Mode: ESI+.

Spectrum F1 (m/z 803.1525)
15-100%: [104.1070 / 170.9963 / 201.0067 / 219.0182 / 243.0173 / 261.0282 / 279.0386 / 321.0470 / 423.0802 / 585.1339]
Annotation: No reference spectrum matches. No formula scored well. By mass alone: 104.1070 C5H14NO+. Retention time: 0.3 min.

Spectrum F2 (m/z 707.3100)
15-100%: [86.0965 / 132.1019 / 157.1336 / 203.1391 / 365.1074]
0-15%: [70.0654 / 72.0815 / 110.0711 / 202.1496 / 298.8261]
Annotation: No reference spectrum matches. No formula scored well. By mass alone: 157.1336 C8H17N2O+, 132.1019 C6H14NO2+, 86.0965 C5H12N+. Retention time: 0.4 min.

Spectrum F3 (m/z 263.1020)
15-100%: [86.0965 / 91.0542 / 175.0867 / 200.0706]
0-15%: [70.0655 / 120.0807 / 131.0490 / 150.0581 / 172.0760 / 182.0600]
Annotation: Composition C13H15N2O4+; not identified further. Class: Carboxylic acids and derivatives. Retention time: 0.5 min.
Peak formulas, by exact mass: 70.0655: C4H8N+ | 91.0542: C7H7+ | 120.0807: C8H10N+ | 131.0490: C9H7O+ | 172.0760: C11H10NO+ loss of C2H5NO3 | 175.0867: C10H11N2O+ loss of C3H4O3 | 182.0600: C12H8NO+ loss of CH7NO3 | 200.0706: C12H10NO2+ loss of CH5NO2

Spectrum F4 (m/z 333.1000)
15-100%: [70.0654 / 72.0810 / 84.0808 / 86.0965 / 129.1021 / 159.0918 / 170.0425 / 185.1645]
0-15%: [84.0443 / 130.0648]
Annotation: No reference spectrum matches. No formula scored well. By mass alone: 159.0918 C10H11N2+, 130.0648 C9H8N+, 129.1021 C6H13N2O+, 86.0965 C5H12N+, 84.0808 C5H10N+, 84.0443 C4H6NO+, 72.0810 C4H10N+, 70.0654 C4H8N+. Retention time: 0.5 min.

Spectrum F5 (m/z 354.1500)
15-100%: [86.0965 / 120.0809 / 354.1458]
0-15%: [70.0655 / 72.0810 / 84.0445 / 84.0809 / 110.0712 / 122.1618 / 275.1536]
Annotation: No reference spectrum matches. Tentative formulas, best first: C12H24N3O9+ (79% of fragment height). By mass alone: 120.0809 C8H10N+, 110.0712 C5H8N3+, 86.0965 C5H12N+, 84.0809 C5H10N+, 84.0445 C4H6NO+, 72.0810 C4H10N+, 70.0655 C4H8N+. Retention time: 1.3 min.

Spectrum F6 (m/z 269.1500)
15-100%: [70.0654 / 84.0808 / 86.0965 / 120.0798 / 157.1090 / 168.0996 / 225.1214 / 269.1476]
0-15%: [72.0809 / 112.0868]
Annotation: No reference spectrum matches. No formula scored well. By mass alone: 112.0868 C5H10N3+, 86.0965 C5H12N+, 84.0808 C5H10N+, 72.0809 C4H10N+, 70.0654 C4H8N+. Retention time: 1.9 min.

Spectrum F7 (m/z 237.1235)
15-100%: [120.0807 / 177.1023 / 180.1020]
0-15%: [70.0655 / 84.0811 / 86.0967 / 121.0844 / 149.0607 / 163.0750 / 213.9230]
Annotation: [M+H]+ of C12H16N2O3; probably methyl (2S)-2-[(2-aminoacetyl)amino]-3-phenylpropanoate, COC(=O)C(Cc1ccccc1)NC(=O)CN or a near isomer. Class: Carboxylic acids and derivatives. Retention time: 2.1 min.
Chance of each structure for C12H16N2O3 [M+H]+: methyl (2S)-2-[(2-aminoacetyl)amino]-3-phenylpropanoate, COC(=O)C(Cc1ccccc1)NC(=O)CN: 0.74 | none of these: 0.26
Peak formulas, by exact mass: 70.0655: C4H8N+ | 86.0967: C5H12N+ | 120.0807: C8H10N+ | 177.1023: C10H13N2O+ loss of C2H4O2 | 180.1020: C10H14NO2+ loss of C2H3NO

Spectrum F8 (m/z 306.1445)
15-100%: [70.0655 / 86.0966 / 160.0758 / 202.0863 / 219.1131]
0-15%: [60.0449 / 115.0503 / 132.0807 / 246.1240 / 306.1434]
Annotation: [M+H]+ of C15H19N3O4; probably COC(=O)C(Cc1c[nH]c2ccccc12)NC(=O)C(N)CO or a near isomer. Class: Carboxylic acids and derivatives. Retention time: 2.7 min.
Chance of each structure for C15H19N3O4 [M+H]+: COC(=O)C(Cc1c[nH]c2ccccc12)NC(=O)C(N)CO: 0.74 | none of these: 0.26
Peak formulas, by exact mass: 60.0449: C2H6NO+ | 70.0655: C4H8N+ | 86.0966: C5H12N+ | 115.0503: C4H7N2O2+ | 132.0807: C9H10N+ | 160.0758: C10H10NO+ | 202.0863: C12H12NO2+ | 219.1131: C12H15N2O2+ loss of C3H5NO2 | 246.1240: C13H16N3O2+ loss of C2H4O2 | 306.1434: C15H20N3O4+ precursor

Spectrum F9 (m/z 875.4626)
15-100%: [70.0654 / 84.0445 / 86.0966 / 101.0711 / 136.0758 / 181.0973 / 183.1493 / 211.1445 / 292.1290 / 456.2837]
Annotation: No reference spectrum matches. No formula scored well. By mass alone: 136.0758 C8H10NO+, 101.0711 C4H9N2O+, 86.0966 C5H12N+, 84.0445 C4H6NO+, 70.0654 C4H8N+. Retention time: 2.7 min.

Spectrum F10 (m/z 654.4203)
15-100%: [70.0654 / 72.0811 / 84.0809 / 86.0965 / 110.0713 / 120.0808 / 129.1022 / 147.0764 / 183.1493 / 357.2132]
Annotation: Likely formula C31H55N7O8 ([M+H]+, ion C31H56N7O8+). Class: Polypeptides. Retention time: 3.3 min.
Peak formulas, by exact mass: 70.0654: C4H8N+ | 72.0811: C4H10N+ | 84.0809: C5H10N+ | 86.0965: C5H12N+ | 110.0713: C5H8N3+ | 120.0808: C8H10N+ | 129.1022: C6H13N2O+ | 147.0764: C5H11N2O3+ | 183.1493: C10H19N2O+ | 357.2132: C16H29N4O5+

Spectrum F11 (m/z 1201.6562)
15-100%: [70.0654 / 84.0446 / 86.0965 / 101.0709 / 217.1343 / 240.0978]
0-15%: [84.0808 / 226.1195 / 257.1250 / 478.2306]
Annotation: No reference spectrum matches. No formula scored well. By mass alone: 101.0709 C4H9N2O+, 86.0965 C5H12N+, 84.0808 C5H10N+, 84.0446 C4H6NO+, 70.0654 C4H8N+. Retention time: 3.4 min.

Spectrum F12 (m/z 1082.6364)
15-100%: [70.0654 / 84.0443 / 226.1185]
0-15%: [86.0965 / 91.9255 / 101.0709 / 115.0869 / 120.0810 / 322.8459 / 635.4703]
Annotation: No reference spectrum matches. No formula scored well. By mass alone: 120.0810 C8H10N+, 115.0869 C5H11N2O+, 101.0709 C4H9N2O+, 86.0965 C5H12N+, 84.0443 C4H6NO+, 70.0654 C4H8N+. Retention time: 3.6 min.

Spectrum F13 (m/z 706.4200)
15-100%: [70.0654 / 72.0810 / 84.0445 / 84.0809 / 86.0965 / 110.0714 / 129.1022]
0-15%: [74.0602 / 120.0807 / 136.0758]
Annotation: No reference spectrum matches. Tentative formulas, best first: C44H56N3O5+ (92% of fragment height). By mass alone: 136.0758 C8H10NO+, 129.1022 C6H13N2O+, 120.0807 C8H10N+, 110.0714 C5H8N3+, 86.0965 C5H12N+, 84.0809 C5H10N+, 84.0445 C4H6NO+, 74.0602 C3H8NO+, 72.0810 C4H10N+, 70.0654 C4H8N+. Retention time: 3.6 min.

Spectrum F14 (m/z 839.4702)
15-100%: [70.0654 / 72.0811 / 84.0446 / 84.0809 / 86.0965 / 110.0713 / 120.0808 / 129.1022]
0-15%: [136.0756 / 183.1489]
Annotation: Ion formula probably C43H64N7O10+. What was isolated is the M+1 isotope of that ion. Retention time: 3.6 min.

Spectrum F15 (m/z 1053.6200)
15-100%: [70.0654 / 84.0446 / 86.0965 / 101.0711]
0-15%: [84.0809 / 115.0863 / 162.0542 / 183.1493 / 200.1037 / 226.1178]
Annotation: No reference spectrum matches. No formula scored well. By mass alone: 115.0863 C5H11N2O+, 101.0711 C4H9N2O+, 86.0965 C5H12N+, 84.0809 C5H10N+, 84.0446 C4H6NO+, 70.0654 C4H8N+. Retention time: 3.6 min.

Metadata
Organism or sample type: Mus musculus
Acquired on: Q Exactive
Study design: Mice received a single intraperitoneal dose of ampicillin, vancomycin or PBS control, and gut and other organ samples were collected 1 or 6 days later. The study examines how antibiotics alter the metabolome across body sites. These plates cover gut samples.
Extract: methanol-water (1:1)
Material: stomach
Method: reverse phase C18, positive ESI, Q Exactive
Title: ABX 3D Mouse Plates 1-16
Tags: 3DMouse
Accession: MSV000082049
